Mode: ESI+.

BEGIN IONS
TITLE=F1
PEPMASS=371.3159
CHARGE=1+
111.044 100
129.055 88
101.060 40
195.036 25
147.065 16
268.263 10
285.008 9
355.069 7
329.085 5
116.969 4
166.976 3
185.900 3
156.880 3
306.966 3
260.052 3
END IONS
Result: Tentatively Di(2-ethylhexyl) adipate, CCCCC(CC)COC(=O)CCCCC(=O)OCC(CC)CCCC or a related isomer (C22H42O4, [M+H]+). Class: Fatty Acyls. Eluted at 2.4 min.
Fragment ions: 147.065: C6H11O4+; 129.055: C6H9O3+; 111.044: C6H7O2+; 101.060: C5H9O2+
Structure candidates for C22H42O4 [M+H]+, most likely first: 0.38 Di(2-ethylhexyl) adipate, CCCCC(CC)COC(=O)CCCCC(=O)OCC(CC)CCCC; 0.05 Dioctyl adipate, CCCCCCCCOC(=O)CCCCC(=O)OCCCCCCCC; 0.57 other

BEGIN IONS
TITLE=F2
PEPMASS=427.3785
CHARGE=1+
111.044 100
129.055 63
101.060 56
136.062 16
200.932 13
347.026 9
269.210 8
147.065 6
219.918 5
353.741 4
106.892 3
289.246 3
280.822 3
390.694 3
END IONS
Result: C26H51O4+; most likely C26H50O4 as [M+H]+. No structure assigned. Class: Fatty Acyls. Eluted at 2.4 min.
Fragment ions: 269.210: C16H29O3+ loss of C10H22O; 147.065: C6H11O4+; 129.055: C6H9O3+; 111.044: C6H7O2+; 101.060: C5H9O2+
Structure candidates for C26H50O4 [M+H]+, most likely first: 0.21 bis(8-methylnonyl) hexanedioate, CC(C)CCCCCCCOC(=O)CCCCC(=O)OCCCCCCCC(C)C; 0.08 didecyl hexanedioate, CCCCCCCCCCOC(=O)CCCCC(=O)OCCCCCCCCCC; 0.03 bis(5-methyl-2-propan-2-ylhexyl) hexanedioate, CC(C)CCC(COC(=O)CCCCC(=O)OCC(CCC(C)C)C(C)C)C(C)C; 0.68 other

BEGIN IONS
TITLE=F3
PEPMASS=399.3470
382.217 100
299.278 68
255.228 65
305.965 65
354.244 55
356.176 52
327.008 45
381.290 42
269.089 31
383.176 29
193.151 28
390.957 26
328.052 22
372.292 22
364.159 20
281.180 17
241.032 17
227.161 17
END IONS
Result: Ion formula probably C24H47O4+. Much of the strong signal is not assigned to this ion. Eluted at 2.6 min.

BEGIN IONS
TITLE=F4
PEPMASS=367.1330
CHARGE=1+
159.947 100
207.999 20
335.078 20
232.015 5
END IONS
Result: Tentatively COC(=O)C(NC(=O)Cc1ccccc1)C1NC(C(=O)O)C(C)(C)S1 (C17H22N2O5S, [M+H]+). This scan alone may not settle the call. Eluted at 2.7 min.
Fragment ions: 159.947: C4O5S+•
Structure candidates for C17H22N2O5S [M+H]+, most likely first: 0.67 COC(=O)C(NC(=O)Cc1ccccc1)C1NC(C(=O)O)C(C)(C)S1; 0.33 other

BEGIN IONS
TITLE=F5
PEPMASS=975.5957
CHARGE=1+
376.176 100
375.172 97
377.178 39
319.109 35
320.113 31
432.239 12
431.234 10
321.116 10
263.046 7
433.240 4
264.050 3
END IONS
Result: Ion formula probably C58H87O8P2+. The selected precursor is its M+2 isotope peak. Eluted at 2.7 min.

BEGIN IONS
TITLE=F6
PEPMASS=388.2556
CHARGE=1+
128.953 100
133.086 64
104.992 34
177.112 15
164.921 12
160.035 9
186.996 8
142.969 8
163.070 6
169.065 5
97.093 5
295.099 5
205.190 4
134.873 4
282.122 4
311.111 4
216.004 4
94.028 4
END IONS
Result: Composition C16H38NO9+; not identified further. This scan alone may not settle the call. Much of the strong signal is not assigned to this ion. Eluted at 3.2 min.

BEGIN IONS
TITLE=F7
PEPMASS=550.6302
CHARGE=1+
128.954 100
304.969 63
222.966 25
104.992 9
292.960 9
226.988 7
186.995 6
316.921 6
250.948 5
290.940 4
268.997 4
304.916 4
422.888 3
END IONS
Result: Reads as inorganic or metal-containing ion. Eluted at 3.3 min.

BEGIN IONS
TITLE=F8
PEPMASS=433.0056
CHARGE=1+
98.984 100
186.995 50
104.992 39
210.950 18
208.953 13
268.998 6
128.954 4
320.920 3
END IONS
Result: Reads as salt cluster ion (C10H15O10Na6+). This scan alone may not settle the call. Eluted at 3.3 min.

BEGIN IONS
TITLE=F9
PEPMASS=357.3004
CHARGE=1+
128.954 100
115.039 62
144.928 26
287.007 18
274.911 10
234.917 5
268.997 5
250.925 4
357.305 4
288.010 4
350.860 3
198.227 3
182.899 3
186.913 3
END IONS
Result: C21H41O4+; most likely C21H40O4 as [M+H]+. No structure assigned. Much of the strong signal is not assigned to this ion. Eluted at 3.4 min.

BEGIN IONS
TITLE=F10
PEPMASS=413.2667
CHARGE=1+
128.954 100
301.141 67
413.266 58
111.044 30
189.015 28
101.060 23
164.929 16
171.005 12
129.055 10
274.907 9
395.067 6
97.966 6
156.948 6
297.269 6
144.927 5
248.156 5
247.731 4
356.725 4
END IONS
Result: Composition C24H38NaO4+; not identified further. Eluted at 3.5 min.
Fragment ions: 413.266: C24H38NaO4+ precursor; 301.141: C16H22NaO4+ loss of C8H16; 189.015: C8H6NaO4+; 129.055: C6H9O3+; 111.044: C6H7O2+; 101.060: C5H9O2+

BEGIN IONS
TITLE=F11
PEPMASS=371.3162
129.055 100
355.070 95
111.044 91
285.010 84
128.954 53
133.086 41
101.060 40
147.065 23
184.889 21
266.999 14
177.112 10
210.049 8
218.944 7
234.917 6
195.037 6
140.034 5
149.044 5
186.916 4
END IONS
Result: Tentatively Di(2-ethylhexyl) adipate, CCCCC(CC)COC(=O)CCCCC(=O)OCC(CC)CCCC (C22H42O4, [M+H]+). Class: Fatty Acyls. This scan alone may not settle the call. Eluted at 3.5 min.
Fragment ions: 147.065: C6H11O4+; 129.055: C6H9O3+; 111.044: C6H7O2+; 101.060: C5H9O2+
Structure candidates for C22H42O4 [M+H]+, most likely first: 0.65 Di(2-ethylhexyl) adipate, CCCCC(CC)COC(=O)CCCCC(=O)OCC(CC)CCCC; 0.09 Dioctyl adipate, CCCCCCCCOC(=O)CCCCC(=O)OCCCCCCCC; 0.26 other

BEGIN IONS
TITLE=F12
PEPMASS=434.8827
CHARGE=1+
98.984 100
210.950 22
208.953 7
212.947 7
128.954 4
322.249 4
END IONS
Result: Reads as inorganic or metal-containing ion. Eluted at 3.5 min.

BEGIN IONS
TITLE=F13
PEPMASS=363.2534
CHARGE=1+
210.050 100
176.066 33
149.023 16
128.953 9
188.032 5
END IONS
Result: Ion formula probably C22H35O4+. Much of the strong signal is not assigned to this ion. Eluted at 3.6 min.

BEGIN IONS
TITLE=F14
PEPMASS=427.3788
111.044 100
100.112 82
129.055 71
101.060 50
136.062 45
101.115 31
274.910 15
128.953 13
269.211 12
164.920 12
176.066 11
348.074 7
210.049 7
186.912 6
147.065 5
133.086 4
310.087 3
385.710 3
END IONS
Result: Fragments with one fitting formula: 147.065 C6H11O4+, 136.062 C5H6N5+, 129.055 C6H9O3+, 111.044 C6H7O2+, 101.060 C5H9O2+, 100.112 C6H14N+. Possible markers: 136.062 (protonated adenine). Eluted at 3.6 min.

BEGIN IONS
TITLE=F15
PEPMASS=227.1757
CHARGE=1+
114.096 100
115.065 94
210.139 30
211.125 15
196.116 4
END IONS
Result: Composition C12H23N2O2+; not identified further. This scan alone may not settle the call. Much of the strong signal is not assigned to this ion. Eluted at 3.8 min.

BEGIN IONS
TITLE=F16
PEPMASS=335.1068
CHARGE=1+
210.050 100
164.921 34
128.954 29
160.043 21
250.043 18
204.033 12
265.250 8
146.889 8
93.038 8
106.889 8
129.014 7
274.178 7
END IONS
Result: [M+H]+ of C16H18N2O4S; probably Penicillin G, CC1(C)SC2C(NC(=O)Cc3ccccc3)C(=O)N2C1C(=O)O or a near isomer. This scan alone may not settle the call. Eluted at 3.8 min.
Fragment ions: 210.050: C14H10S+•; 204.033: C7H10NO4S+ loss of C9H9N; 160.043: C6H10NO2S+ loss of C10H9NO2
Structure candidates for C16H18N2O4S [M+H]+, most likely first: 0.80 Penicillin G, CC1(C)SC2C(NC(=O)Cc3ccccc3)C(=O)N2C1C(=O)O; 0.20 other

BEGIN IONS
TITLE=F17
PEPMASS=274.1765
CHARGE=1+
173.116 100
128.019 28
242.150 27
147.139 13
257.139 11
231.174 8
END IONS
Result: Ion formula probably C12H24N3O4+. This scan alone may not settle the call. Eluted at 4.0 min.
Fragment ions: 242.150: C11H20N3O3+ loss of CH4O; 147.139: C8H19O2+ loss of C4H5N3O2

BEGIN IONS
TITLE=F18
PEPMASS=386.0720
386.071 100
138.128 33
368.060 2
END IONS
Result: Fragments with one fitting formula: 138.128 C9H16N+. Ranked ion formulas (unconfirmed): C15H16NO11+ (score 0.90, explains 63%). Eluted at 4.1 min.

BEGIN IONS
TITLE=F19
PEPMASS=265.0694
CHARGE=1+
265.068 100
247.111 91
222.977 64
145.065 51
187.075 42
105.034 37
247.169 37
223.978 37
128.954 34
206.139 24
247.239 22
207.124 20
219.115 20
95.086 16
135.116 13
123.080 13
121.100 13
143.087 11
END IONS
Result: Fragments with one fitting formula: 95.086 C7H11+. Eluted at 4.2 min.

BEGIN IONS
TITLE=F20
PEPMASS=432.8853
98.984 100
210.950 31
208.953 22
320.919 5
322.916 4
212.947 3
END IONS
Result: Reads as inorganic or metal-containing ion. Eluted at 4.4 min.

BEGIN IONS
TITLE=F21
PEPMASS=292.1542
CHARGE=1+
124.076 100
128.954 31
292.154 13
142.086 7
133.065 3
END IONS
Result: Ion formula probably C16H22NO4+. Eluted at 4.5 min.
Fragment ions: 292.154: C16H22NO4+ precursor; 142.086: C7H12NO2+ loss of C9H10O2; 124.076: C7H10NO+ loss of C9H12O3

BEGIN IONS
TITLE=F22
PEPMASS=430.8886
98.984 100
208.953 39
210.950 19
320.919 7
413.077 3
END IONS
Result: Reads as inorganic or metal-containing ion. Eluted at 4.6 min.

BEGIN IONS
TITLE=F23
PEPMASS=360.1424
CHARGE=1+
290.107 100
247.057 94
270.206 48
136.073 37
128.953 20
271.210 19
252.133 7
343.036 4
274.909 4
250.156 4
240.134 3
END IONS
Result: C17H23NNaO6+; most likely C17H23NO6 as [M+Na]+. No structure assigned. Eluted at 4.6 min.

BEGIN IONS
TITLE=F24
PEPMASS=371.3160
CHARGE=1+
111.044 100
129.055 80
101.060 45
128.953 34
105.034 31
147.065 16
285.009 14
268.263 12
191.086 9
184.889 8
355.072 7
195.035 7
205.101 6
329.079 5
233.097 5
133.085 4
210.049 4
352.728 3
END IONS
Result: C22H43O4+; most likely C22H42O4 as [M+H]+. No structure assigned. Class: Fatty Acyls. Eluted at 4.7 min.
Fragment ions: 147.065: C6H11O4+; 129.055: C6H9O3+; 111.044: C6H7O2+; 105.034: C7H5O+; 101.060: C5H9O2+
Structure candidates for C22H42O4 [M+H]+, most likely first: 0.30 Di(2-ethylhexyl) adipate, CCCCC(CC)COC(=O)CCCCC(=O)OCC(CC)CCCC; 0.07 Dioctyl adipate, CCCCCCCCOC(=O)CCCCC(=O)OCCCCCCCC; 0.63 other

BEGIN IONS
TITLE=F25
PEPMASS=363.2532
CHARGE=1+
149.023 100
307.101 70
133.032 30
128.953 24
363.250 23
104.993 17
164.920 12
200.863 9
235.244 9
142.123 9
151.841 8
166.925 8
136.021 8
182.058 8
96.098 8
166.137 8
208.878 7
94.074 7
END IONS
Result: Ion formula probably C22H35O4+. Eluted at 4.7 min.

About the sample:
Sample origin: Homo sapiens
Acquired on: LTQ Orbitrap Velos
Preparation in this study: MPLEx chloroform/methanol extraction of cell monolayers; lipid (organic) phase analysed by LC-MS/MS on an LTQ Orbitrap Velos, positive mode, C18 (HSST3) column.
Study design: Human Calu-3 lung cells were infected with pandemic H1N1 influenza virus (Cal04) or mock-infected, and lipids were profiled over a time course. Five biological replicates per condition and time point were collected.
Material: cultured lung cells, lipid extract
Extract: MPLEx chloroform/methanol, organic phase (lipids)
Strain: Calu-3
Treatment: mock infection
Time: 0 h
Method: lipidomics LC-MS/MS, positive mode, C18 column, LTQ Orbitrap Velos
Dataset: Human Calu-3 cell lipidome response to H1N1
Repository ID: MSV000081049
